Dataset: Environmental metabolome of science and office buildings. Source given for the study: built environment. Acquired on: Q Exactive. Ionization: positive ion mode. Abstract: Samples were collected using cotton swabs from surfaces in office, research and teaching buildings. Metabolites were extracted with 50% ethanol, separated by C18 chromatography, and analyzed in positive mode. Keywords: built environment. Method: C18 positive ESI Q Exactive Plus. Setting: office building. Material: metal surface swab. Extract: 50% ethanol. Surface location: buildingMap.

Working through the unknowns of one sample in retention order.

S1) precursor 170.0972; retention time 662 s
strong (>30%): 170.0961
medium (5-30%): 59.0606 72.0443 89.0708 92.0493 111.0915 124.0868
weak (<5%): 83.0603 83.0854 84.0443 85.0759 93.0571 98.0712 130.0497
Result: Ion formula probably C12H12N+.

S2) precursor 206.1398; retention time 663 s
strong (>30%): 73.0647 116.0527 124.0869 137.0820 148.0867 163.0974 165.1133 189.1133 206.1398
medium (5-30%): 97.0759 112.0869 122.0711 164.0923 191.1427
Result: Ion formula probably C10H16N5+.
Peak assignments: 97.0759 C5H9N2+ | 112.0869 C5H10N3+ (loss of C5H6N2) | 122.0711 C6H8N3+ (loss of C4H8N2) | 124.0869 C6H10N3+ (loss of C4H6N2) | 137.0820 C6H9N4+ (loss of C4H7N) | 148.0867 C8H10N3+ (loss of C2H6N2) | 163.0974 C8H11N4+ (loss of C2H5N) | 164.0923 C7H10N5+ (loss of C3H6) | 165.1133 C8H13N4+ (loss of C2H3N) | 189.1133 C10H13N4+ (loss of NH3) | 206.1398 precursor

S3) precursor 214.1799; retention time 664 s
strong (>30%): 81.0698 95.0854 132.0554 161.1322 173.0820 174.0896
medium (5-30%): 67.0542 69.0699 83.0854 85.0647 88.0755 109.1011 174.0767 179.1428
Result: Ion formula C12H24NO2+; adduct and structure open.
Peak assignments: 67.0542 C5H7+ | 69.0699 C5H9+ | 81.0698 C6H9+ | 83.0854 C6H11+ | 85.0647 C5H9O+ | 95.0854 C7H11+ | 109.1011 C8H13+ | 161.1322 C12H17+ (loss of 2 H2O + NH3) | 179.1428 C12H19O+ (loss of H2O + NH3)

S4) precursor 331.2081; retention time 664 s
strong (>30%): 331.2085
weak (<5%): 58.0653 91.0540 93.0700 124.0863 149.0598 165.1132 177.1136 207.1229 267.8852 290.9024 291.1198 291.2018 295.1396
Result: Low-mass fragments fit 165.1132 C8H13N4+, 124.0863 C6H10N3+, 93.0700 C7H9+, 91.0540 C7H7+, 58.0653 C3H8N+. Possible markers: 91.0540 (benzyl or tropylium). Ranked ion formulas (unconfirmed): C13H27N6O4+ (63% of fragment height).

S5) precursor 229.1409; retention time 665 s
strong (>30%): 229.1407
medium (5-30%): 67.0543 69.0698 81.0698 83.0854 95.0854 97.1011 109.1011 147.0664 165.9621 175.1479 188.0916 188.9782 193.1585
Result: Unknown.

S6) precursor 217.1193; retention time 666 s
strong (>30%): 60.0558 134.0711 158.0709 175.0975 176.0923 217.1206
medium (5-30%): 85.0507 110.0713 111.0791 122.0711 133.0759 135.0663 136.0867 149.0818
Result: Ion formula probably C10H13N6+.
Peak assignments: 110.0713 C5H8N3+ | 122.0711 C6H8N3+ (loss of C4H5N3) | 133.0759 C8H9N2+ (loss of C2H4N4) | 134.0711 C7H8N3+ (loss of C3H5N3) | 135.0663 C6H7N4+ (loss of C4H6N2) | 136.0867 C7H10N3+ (loss of C3H3N3) | 149.0818 C7H9N4+ (loss of C3H4N2) | 158.0709 C9H8N3+ (loss of CH5N3) | 175.0975 C9H11N4+ (loss of CH2N2) | 176.0923 C8H10N5+ (loss of C2H3N) | 217.1206 precursor

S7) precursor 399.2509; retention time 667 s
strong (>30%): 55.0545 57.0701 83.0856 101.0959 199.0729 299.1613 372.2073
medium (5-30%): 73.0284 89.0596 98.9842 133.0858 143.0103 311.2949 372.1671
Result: C18H39O7P, seen as [M+H]+; assigned to Tri(butoxyethyl)phosphate, CCCCOCCOP(=O)(OCCOCCCC)OCCOCCCC. Likely class: Organic phosphoric acids and derivatives.
Peak assignments: 55.0545 C4H7+ | 57.0701 C4H9+ (*CCCC) | 73.0284 C3H5O2+ | 83.0856 C6H11+ | 89.0596 C4H9O2+ | 98.9842 H4O4P+ | 101.0959 C6H13O+ (*CCOCCCC) | 133.0858 C6H13O3+ | 143.0103 C2H8O5P+ | 199.0729 C6H16O5P+ | 299.1613 C12H28O6P+ (*OP(=O)(OCCOCCCC)OCCOCCCC)
Candidates for C18H39O7P [M+H]+, with the chance of each: 94% Tri(butoxyethyl)phosphate, CCCCOCCOP(=O)(OCCOCCCC)OCCOCCCC | 6% something else

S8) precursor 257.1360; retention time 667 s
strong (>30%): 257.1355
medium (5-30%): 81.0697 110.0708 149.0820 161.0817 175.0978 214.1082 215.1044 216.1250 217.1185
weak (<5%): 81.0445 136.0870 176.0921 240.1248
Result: Low-mass fragments fit 161.0817 C8H9N4+, 149.0820 C7H9N4+, 136.0870 C7H10N3+, 110.0708 C5H8N3+, 81.0697 C6H9+, 81.0445 C4H5N2+. Possible markers: 110.0708 (histidine immonium).

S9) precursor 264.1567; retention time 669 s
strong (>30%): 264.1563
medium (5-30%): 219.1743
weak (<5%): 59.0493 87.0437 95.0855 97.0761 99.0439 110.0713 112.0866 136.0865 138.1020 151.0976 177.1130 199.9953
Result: Low-mass fragments fit 151.0976 C7H11N4+, 112.0866 C5H10N3+, 99.0439 C5H7O2+, 97.0761 C5H9N2+, 95.0855 C7H11+, 87.0437 C4H7O2+, 59.0493 C3H7O+.

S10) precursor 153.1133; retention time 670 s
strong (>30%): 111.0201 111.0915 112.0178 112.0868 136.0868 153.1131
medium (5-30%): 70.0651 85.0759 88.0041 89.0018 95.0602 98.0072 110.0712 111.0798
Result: Ion formula C7H13N4+; adduct and structure open.

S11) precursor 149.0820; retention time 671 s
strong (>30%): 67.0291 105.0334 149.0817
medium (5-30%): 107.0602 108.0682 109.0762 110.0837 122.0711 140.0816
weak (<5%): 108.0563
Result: C7H9N4+; most likely C7H8N4 as [M+H]+. No structure assigned.
Peak assignments: 67.0291 C3H3N2+ (loss of C4H6N2) | 107.0602 C6H7N2+ (loss of CH2N2) | 108.0563 C5H6N3+ (loss of C2H3N) | 108.0682 C6H8N2+• | 109.0762 C6H9N2+ (loss of CN2) | 122.0711 C6H8N3+ (loss of HCN) | 149.0817 precursor
Candidates for C7H8N4 [M+H]+, with the chance of each: 9% (4,6-Dimethylpyrimidin-2-yl)cyanamide, Cc1cc(C)nc(NC#N)n1 | 9% (2,6-dimethylpyrimidin-4-yl)cyanamide, Cc1cc(NC#N)nc(C)n1 | 6% 5,7-dimethyl-[1,2,4]triazolo[1,5-a]pyrimidine, Cc1cc(C)n2ncnc2n1 | 76% something else

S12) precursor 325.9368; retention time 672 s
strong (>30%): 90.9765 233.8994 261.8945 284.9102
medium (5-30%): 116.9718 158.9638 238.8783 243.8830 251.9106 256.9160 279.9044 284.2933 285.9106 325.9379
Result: Reads as inorganic or metal-containing ion.

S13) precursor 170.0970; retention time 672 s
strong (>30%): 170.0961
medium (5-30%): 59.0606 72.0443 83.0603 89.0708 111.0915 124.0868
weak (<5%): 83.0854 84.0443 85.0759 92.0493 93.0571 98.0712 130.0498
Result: Ion formula probably C12H12N+.

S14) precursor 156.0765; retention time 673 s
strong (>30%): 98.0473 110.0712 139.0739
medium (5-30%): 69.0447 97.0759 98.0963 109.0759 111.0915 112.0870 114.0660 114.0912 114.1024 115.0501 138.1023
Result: Likely histidine, NC(Cc1c[nH]cn1)C(=O)O (C6H9N3O2, [M+H]+).
Peak assignments: 69.0447 C3H5N2+ (loss of C3H5NO2) | 97.0759 C5H9N2+ (loss of CHNO2) | 110.0712 C5H8N3+ histidine immonium | 112.0870 C5H10N3+ (loss of CO2) | 114.0660 C4H8N3O+ (loss of C2H2O) | 115.0501 C4H7N2O2+ (loss of C2H3N) | 139.0739 C6H9N3O+•
Candidates for C6H9N3O2 [M+H]+, with the chance of each: 77% histidine, NC(Cc1c[nH]cn1)C(=O)O | 23% something else

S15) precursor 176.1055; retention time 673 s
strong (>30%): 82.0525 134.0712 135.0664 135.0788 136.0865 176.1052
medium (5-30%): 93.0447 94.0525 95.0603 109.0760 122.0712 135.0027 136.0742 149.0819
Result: Low-mass fragments fit 149.0819 C7H9N4+, 136.0865 C7H10N3+, 135.0664 C6H7N4+, 134.0712 C7H8N3+, 122.0712 C6H8N3+, 109.0760 C6H9N2+.

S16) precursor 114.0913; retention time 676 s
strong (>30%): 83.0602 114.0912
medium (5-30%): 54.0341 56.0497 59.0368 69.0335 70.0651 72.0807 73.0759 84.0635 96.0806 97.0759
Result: C6H12NO+; most likely C6H11NO as [M+H]+. No structure assigned.

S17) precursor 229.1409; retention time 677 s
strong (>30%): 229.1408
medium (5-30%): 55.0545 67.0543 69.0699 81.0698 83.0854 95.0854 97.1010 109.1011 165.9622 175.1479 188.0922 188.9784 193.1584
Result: Not annotated.

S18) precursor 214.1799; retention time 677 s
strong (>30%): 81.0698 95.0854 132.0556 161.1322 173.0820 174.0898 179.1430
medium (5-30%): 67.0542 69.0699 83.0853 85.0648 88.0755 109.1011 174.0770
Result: C12H24NO2+; most likely C12H20O2 as [M+NH4]+. No structure assigned.
Peak assignments: 67.0542 C5H7+ | 69.0699 C5H9+ | 81.0698 C6H9+ | 83.0853 C6H11+ | 85.0648 C5H9O+ | 95.0854 C7H11+ | 109.1011 C8H13+ | 161.1322 C12H17+ (loss of 2 H2O + NH3) | 179.1430 C12H19O+ (loss of H2O + NH3)

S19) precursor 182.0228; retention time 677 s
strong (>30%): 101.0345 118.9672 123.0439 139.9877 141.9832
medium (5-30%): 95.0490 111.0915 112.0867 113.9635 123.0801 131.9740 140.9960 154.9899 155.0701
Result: Low-mass fragments fit 101.0345 C3H5N2O2+.

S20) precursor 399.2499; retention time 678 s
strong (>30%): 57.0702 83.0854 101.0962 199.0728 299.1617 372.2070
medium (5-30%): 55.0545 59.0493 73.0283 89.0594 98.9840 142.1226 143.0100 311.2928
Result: C18H39O7P, seen as [M+H]+; assigned to Tri(butoxyethyl)phosphate, CCCCOCCOP(=O)(OCCOCCCC)OCCOCCCC.
Peak assignments: 55.0545 C4H7+ | 57.0702 C4H9+ (*CCCC) | 59.0493 C3H7O+ | 73.0283 C3H5O2+ | 83.0854 C6H11+ | 89.0594 C4H9O2+ | 98.9840 H4O4P+ | 101.0962 C6H13O+ (*CCOCCCC) | 143.0100 C2H8O5P+ | 199.0728 C6H16O5P+ | 299.1617 C12H28O6P+ (*OP(=O)(OCCOCCCC)OCCOCCCC)
Candidates for C18H39O7P [M+H]+, with the chance of each: 94% Tri(butoxyethyl)phosphate, CCCCOCCOP(=O)(OCCOCCCC)OCCOCCCC | 6% something else

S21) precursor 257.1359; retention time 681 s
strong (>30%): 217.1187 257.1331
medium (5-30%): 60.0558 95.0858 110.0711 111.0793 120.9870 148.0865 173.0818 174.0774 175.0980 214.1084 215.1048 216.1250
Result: Precursor loses C6H10O4 to 111.0793. Low-mass fragments fit 148.0865 C8H10N3+, 110.0711 C5H8N3+, 95.0858 C7H11+. Possible markers: 110.0711 (histidine immonium).

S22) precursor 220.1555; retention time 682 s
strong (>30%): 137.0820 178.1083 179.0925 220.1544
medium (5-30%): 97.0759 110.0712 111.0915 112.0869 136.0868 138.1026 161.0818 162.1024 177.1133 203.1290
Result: Ion formula probably C11H18N5+.
Peak assignments: 97.0759 C5H9N2+ | 110.0712 C5H8N3+ | 111.0915 C6H11N2+ | 112.0869 C5H10N3+ | 136.0868 C7H10N3+ (loss of C4H8N2) | 137.0820 C6H9N4+ (loss of C5H9N) | 138.1026 C7H12N3+ (loss of C4H6N2) | 161.0818 C8H9N4+ (loss of C3H9N) | 162.1024 C9H12N3+ (loss of C2H6N2) | 178.1083 C8H12N5+ (loss of C3H6) | 203.1290 C11H15N4+ (loss of NH3) | 220.1544 precursor

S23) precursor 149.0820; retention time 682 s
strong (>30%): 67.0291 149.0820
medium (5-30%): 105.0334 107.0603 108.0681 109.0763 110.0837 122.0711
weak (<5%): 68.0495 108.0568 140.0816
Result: C7H9N4+; most likely C7H8N4 as [M+H]+. No structure assigned.
Peak assignments: 67.0291 C3H3N2+ (loss of C4H6N2) | 68.0495 C4H6N+ (loss of C3H3N3) | 107.0603 C6H7N2+ (loss of CH2N2) | 108.0681 C6H8N2+• | 109.0763 C6H9N2+ (loss of CN2) | 122.0711 C6H8N3+ (loss of HCN) | 149.0820 precursor
Candidates for C7H8N4 [M+H]+, with the chance of each: 9% (4,6-Dimethylpyrimidin-2-yl)cyanamide, Cc1cc(C)nc(NC#N)n1 | 9% (2,6-dimethylpyrimidin-4-yl)cyanamide, Cc1cc(NC#N)nc(C)n1 | 6% 5,7-dimethyl-[1,2,4]triazolo[1,5-a]pyrimidine, Cc1cc(C)n2ncnc2n1 | 76% something else

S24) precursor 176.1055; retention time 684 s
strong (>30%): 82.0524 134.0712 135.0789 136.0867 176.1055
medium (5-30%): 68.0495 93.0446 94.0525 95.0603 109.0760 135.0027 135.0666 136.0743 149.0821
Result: Low-mass fragments fit 149.0821 C7H9N4+, 136.0867 C7H10N3+, 135.0666 C6H7N4+, 134.0712 C7H8N3+, 109.0760 C6H9N2+, 68.0495 C4H6N+.

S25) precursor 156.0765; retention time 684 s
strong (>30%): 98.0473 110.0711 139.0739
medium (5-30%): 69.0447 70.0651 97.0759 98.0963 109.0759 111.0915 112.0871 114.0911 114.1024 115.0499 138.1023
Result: Likely histidine, NC(Cc1c[nH]cn1)C(=O)O (C6H9N3O2, [M+H]+).
Peak assignments: 69.0447 C3H5N2+ (loss of C3H5NO2) | 70.0651 C4H8N+ (loss of C2H2N2O2) | 97.0759 C5H9N2+ (loss of CHNO2) | 110.0711 C5H8N3+ histidine immonium | 112.0871 C5H10N3+ (loss of CO2) | 115.0499 C4H7N2O2+ (loss of C2H3N) | 139.0739 C6H9N3O+•
Candidates for C6H9N3O2 [M+H]+, with the chance of each: 76% histidine, NC(Cc1c[nH]cn1)C(=O)O | 24% something else

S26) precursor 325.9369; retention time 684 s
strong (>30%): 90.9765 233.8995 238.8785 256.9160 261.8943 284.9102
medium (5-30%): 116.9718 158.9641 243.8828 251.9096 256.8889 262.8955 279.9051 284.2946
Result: Reads as inorganic or metal-containing ion.

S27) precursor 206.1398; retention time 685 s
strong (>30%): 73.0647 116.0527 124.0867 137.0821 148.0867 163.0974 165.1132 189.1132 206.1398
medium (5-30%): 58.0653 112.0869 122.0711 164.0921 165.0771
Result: Ion formula probably C10H16N5+.
Peak assignments: 58.0653 C3H8N+ | 112.0869 C5H10N3+ (loss of C5H6N2) | 122.0711 C6H8N3+ (loss of C4H8N2) | 124.0867 C6H10N3+ (loss of C4H6N2) | 137.0821 C6H9N4+ (loss of C4H7N) | 148.0867 C8H10N3+ (loss of C2H6N2) | 163.0974 C8H11N4+ (loss of C2H5N) | 164.0921 C7H10N5+ (loss of C3H6) | 165.1132 C8H13N4+ (loss of C2H3N) | 189.1132 C10H13N4+ (loss of NH3) | 206.1398 precursor

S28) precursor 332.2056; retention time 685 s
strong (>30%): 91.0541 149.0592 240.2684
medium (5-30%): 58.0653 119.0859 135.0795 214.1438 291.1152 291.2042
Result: Low-mass fragments fit 119.0859 C9H11+, 91.0541 C7H7+, 58.0653 C3H8N+. Possible markers: 91.0541 (benzyl or tropylium).

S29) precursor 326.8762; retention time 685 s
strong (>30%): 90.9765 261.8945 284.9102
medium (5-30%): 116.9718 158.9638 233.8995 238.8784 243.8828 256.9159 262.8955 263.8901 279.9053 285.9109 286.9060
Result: Reads as inorganic or metal-containing ion.
